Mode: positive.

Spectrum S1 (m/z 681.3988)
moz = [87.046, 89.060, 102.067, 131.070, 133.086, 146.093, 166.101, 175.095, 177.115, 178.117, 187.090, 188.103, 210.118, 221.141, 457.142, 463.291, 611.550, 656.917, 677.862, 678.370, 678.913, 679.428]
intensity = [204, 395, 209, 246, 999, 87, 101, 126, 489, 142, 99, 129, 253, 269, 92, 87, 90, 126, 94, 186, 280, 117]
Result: Low-mass fragments fit 133.086 C6H13O3+, 89.060 C4H9O2+. Commonly read as 133.086 (polyethylene glycol unit), 89.060 (polyethylene glycol unit), though other structures fit. Eluted at 227 s.

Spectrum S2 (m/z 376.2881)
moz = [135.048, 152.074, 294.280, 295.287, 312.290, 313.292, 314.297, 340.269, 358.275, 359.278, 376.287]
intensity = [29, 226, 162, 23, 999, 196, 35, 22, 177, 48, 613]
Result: Likely formula C20H41NO3S ([M+H]+, ion C20H42NO3S+). Eluted at 348 s.
Peak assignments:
m/z 152.074 C5H14NO2S+
m/z 294.280 C19H36NO+ (CH6O2S lost)
m/z 312.290 C19H38NO2+ (CH4OS lost)
m/z 358.275 C20H40NO2S+ (H2O lost)
m/z 376.287 precursor

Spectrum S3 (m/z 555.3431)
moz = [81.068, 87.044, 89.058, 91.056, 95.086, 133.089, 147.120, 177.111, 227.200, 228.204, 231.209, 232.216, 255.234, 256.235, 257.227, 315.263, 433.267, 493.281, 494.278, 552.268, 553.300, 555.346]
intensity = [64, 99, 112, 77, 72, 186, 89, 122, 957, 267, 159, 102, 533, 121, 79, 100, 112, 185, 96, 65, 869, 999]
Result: Low-mass fragments fit 95.086 C7H11+, 87.044 C4H7O2+. Eluted at 404 s.

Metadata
Source: Homo sapiens
MS platform: maXis
Study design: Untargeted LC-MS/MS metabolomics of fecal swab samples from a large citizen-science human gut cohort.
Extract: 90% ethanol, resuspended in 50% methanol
Material: feces
Clinical group: healthy
Project: AmericanGut3K dataset
Repository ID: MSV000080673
